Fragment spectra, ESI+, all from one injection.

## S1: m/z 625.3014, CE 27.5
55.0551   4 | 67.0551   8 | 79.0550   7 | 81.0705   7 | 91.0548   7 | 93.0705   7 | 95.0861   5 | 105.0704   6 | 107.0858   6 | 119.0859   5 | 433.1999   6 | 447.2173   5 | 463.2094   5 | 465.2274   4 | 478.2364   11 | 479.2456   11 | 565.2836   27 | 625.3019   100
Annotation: By mass alone: 119.0859 C9H11+, 107.0858 C8H11+, 105.0704 C8H9+, 95.0861 C7H11+. No confident formula. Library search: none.

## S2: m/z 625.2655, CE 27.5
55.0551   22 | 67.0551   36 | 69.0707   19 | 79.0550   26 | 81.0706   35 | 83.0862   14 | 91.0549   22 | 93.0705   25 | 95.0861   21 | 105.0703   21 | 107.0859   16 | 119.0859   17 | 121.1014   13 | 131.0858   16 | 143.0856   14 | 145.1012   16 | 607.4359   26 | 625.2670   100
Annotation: By mass alone: 145.1012 C11H13+, 143.0856 C11H11+, 131.0858 C10H11+, 119.0859 C9H11+, 107.0859 C8H11+, 105.0703 C8H9+, 95.0861 C7H11+, 93.0705 C7H9+. No confident formula. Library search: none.

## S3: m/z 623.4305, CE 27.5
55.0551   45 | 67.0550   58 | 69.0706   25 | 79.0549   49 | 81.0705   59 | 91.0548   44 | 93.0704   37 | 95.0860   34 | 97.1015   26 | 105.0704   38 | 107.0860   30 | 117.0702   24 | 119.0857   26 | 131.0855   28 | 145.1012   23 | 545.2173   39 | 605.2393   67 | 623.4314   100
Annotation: By mass alone: 131.0855 C10H11+, 119.0857 C9H11+, 107.0860 C8H11+, 105.0704 C8H9+, 97.1015 C7H13+, 95.0860 C7H11+, 93.0704 C7H9+, 91.0548 C7H7+. No confident formula. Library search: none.

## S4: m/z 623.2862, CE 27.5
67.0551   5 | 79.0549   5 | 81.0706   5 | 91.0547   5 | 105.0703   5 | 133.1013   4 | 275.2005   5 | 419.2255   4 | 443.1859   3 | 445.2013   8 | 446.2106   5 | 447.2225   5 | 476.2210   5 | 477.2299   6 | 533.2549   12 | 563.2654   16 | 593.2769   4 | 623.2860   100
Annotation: Neutral losses: CH2O to 593.2769, C2H4O2 to 563.2654, C6H10O4 to 477.2299. Best ion formula, uncertain: C36H39N4O6+.

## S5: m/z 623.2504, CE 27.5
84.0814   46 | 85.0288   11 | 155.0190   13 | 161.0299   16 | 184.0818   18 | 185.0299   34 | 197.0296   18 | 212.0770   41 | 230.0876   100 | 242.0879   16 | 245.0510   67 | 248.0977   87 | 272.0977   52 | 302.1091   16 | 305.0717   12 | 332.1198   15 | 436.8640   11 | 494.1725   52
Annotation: By mass alone: 85.0288 C4H5O2+, 84.0814 C5H10N+. No confident formula. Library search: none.

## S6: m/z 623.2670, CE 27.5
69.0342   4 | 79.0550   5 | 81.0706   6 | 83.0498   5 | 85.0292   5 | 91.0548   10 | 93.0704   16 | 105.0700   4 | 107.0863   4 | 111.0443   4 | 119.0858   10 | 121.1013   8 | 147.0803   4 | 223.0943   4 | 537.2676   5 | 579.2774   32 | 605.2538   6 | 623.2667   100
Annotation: Neutral losses: CO2 to 579.2774, C3H2O3 to 537.2676. Best ion formula, uncertain: C29H44NaO13+.

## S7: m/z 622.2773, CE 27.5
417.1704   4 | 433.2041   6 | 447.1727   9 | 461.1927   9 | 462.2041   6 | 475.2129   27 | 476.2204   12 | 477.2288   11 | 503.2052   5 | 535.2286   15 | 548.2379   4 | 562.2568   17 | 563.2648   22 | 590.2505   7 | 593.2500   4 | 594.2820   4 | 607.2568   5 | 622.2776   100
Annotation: Neutral losses: CO to 594.2820, CH4O to 590.2505, C2H4O2 to 562.2568, C6H10O4 to 476.2204. No confident formula. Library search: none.

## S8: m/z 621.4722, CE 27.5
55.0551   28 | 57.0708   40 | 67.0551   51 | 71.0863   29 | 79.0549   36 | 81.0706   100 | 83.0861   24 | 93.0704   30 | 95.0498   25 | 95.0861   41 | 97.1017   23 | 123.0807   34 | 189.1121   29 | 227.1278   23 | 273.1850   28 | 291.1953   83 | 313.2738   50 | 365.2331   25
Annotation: [M+H-H2O]+ of C37H66O8; a weak lead is CCCCCCCCCCCCCCCC(=O)OCC(CO)OC(=O)CC=CCC1C(O)CC(O)C1C=CC(O)CCCCC or something close to it.
Chance of each structure for C37H66O8 [M+H-H2O]+: CCCCCCCCCCCCCCCC(=O)OCC(CO)OC(=O)CC=CCC1C(O)CC(O)C1C=CC(O)CCCCC 0.10; CCCCCCCCCCCCCCCC(=O)OC(CO)COC(=O)CC=CCC1C(O)CC(O)C1C=CC(O)CCCCC 0.07; CCCCCCCCCCCCCCCC(=O)OCC(O)COC(=O)CC=CCC1C(O)CC(O)C1C=CC(O)CCCCC 0.06; something else 0.77

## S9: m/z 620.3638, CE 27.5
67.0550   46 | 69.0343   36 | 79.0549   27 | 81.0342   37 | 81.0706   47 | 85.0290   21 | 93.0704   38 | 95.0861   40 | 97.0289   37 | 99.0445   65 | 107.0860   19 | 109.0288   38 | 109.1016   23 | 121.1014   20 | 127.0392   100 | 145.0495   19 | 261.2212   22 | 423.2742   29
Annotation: [M+NH4]+ of C30H50O12; a weak lead is CCC=CCC=CCC=CCCCCCCCC(=O)OCC1OC(CO)(OC2OC(CO)C(O)C(O)C2O)C(O)C1O or something close to it.
Chance of each structure for C30H50O12 [M+NH4]+: CCC=CCC=CCC=CCCCCCCCC(=O)OCC1OC(CO)(OC2OC(CO)C(O)C(O)C2O)C(O)C1O 0.08; CCC=CCC=CCC=CCCCCCCCC(=O)OCC1OC(OC2(CO)OC(CO)C(O)C2O)C(O)C(O)C1O 0.07; CCC=CCC=CCC=CCCCCCCCC(=O)OCC1(OC2OC(CO)C(O)C(O)C2O)OC(CO)C(O)C1O 0.07; something else 0.78

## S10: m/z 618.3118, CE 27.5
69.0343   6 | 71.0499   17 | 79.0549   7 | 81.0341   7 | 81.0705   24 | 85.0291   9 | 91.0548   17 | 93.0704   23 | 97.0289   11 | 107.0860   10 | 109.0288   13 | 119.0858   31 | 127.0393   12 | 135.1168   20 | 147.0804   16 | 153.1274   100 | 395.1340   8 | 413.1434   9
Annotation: Best ion formula, uncertain: C29H48NO13+.

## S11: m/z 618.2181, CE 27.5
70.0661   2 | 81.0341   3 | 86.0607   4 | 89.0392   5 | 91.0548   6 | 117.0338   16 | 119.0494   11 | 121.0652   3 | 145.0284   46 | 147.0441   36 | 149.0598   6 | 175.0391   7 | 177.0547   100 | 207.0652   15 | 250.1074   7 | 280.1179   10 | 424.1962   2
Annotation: Best ion formula, uncertain: C30H36NO13+.

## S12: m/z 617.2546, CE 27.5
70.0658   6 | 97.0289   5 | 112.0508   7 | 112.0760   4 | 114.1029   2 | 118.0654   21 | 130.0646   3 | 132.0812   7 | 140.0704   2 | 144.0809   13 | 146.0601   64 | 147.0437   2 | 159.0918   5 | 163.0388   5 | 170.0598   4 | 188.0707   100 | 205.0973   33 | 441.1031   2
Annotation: By mass alone: 159.0918 C10H11N2+, 144.0809 C10H10N+, 132.0812 C9H10N+, 118.0654 C8H8N+, 112.0508 C4H6N3O+, 97.0289 C5H5O2+. No confident formula. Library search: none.

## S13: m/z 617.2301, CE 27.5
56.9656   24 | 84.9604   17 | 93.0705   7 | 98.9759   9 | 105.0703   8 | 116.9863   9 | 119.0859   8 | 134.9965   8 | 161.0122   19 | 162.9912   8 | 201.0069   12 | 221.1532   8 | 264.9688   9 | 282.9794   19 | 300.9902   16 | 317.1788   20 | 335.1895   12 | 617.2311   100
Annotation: By mass alone: 119.0859 C9H11+, 105.0703 C8H9+. No confident formula. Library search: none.

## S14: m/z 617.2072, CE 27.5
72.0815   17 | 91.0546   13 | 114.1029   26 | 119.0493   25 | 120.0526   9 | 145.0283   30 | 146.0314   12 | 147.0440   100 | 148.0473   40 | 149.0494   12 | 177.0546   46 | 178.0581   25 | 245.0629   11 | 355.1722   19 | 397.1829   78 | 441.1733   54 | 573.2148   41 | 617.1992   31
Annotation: By mass alone: 114.1029 C5H12N3+, 91.0546 C7H7+. No confident formula. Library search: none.

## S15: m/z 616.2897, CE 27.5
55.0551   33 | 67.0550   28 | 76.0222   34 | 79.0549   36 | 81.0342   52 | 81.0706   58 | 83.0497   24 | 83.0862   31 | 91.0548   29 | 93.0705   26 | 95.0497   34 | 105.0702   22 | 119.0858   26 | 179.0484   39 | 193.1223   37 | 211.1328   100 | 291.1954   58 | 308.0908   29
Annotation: By mass alone: 119.0858 C9H11+, 105.0702 C8H9+, 95.0497 C6H7O+, 91.0548 C7H7+, 83.0497 C5H7O+. No confident formula. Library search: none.

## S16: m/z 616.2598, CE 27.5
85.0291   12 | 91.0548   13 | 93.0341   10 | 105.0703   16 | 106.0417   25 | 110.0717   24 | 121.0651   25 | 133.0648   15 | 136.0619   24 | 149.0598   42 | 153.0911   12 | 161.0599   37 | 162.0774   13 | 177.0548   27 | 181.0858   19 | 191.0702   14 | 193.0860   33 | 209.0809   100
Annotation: [M+NH4]+ of C28H38O14; a weak lead is COc1cc(C=CCO)cc(OC)c1OC(CO)C(O)c1cc(OC)c(OC2OC(CO)C(O)C(O)C2O)c(OC)c1 or something close to it.

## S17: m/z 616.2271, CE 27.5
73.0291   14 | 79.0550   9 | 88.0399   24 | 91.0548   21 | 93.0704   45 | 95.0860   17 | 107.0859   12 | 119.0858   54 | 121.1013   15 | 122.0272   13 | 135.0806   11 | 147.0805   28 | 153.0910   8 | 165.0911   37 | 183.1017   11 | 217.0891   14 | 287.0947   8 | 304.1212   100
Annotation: By mass alone: 165.0911 C10H13O2+, 135.0806 C9H11O+, 121.1013 C9H13+, 119.0858 C9H11+, 107.0859 C8H11+, 95.0860 C7H11+, 93.0704 C7H9+, 91.0548 C7H7+. No confident formula. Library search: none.

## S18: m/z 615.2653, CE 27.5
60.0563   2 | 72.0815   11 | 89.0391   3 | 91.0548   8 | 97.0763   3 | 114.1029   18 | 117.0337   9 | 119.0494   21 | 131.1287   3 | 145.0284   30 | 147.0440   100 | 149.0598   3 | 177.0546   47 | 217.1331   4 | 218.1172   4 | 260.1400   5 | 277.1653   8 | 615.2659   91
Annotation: Best ion formula, uncertain: C30H39N4O10+.

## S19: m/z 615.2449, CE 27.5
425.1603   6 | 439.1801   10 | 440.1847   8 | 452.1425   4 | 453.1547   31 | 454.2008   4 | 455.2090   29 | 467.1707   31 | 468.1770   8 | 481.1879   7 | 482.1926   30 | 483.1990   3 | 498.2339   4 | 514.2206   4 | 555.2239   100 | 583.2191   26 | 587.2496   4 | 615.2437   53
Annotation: Neutral losses: CH4O to 583.2191, C2H4O2 to 555.2239. C33H35N4O8+; most likely C33H34N4O8 as [M+H]+. No structure assigned.

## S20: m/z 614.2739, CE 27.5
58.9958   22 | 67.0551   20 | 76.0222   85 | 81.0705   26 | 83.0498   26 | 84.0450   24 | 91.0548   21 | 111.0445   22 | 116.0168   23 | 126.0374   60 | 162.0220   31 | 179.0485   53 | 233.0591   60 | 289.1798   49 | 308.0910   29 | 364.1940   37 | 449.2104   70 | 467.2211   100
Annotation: C28H44N3O10S+; most likely C28H43N3O10S as [M+H]+. No structure assigned.

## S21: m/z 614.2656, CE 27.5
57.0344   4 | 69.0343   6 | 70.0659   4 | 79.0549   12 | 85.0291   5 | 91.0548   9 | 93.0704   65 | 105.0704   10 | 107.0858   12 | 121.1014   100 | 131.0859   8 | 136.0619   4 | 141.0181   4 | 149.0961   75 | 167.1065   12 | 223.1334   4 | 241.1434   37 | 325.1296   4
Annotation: Best ion formula, uncertain: C25H44NO16+.

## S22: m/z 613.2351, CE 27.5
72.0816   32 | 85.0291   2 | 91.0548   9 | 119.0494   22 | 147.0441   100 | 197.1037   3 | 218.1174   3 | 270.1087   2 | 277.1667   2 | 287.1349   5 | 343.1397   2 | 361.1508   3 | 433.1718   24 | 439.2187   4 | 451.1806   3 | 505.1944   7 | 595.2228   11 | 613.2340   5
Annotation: Neutral losses: C6H12O6 to 433.1718. Best ion formula, uncertain: C26H37N4O13+.

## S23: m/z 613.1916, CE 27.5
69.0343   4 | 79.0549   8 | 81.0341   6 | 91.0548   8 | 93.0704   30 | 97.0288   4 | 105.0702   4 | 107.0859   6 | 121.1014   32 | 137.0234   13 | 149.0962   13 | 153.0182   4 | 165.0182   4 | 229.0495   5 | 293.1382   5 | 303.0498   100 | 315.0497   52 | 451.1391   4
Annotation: C31H33O13+; most likely C31H32O13 as [M+H]+. No structure assigned.

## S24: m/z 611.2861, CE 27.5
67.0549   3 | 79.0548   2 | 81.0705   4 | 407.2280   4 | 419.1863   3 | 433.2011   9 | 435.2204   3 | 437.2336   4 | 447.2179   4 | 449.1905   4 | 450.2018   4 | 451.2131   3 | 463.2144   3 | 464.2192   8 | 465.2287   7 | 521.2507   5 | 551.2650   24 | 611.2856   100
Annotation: Neutral losses: C2H4O2 to 551.2650, C6H10O4 to 465.2287. C35H39N4O6+; most likely C35H38N4O6 as [M+H]+. No structure assigned.

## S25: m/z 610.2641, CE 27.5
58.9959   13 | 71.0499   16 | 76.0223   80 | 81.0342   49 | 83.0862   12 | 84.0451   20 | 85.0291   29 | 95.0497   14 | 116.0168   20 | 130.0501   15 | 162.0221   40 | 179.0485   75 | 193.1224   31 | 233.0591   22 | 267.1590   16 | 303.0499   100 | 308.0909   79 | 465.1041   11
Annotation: By mass alone: 130.0501 C5H8NO3+, 95.0497 C6H7O+. No confident formula. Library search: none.

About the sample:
Species named by the depositors: Albizia julibrissin
Instrument: Q Exactive
Data set: Reference metabolome of Albizia julibrissin, several tissues, redundant spectra removed
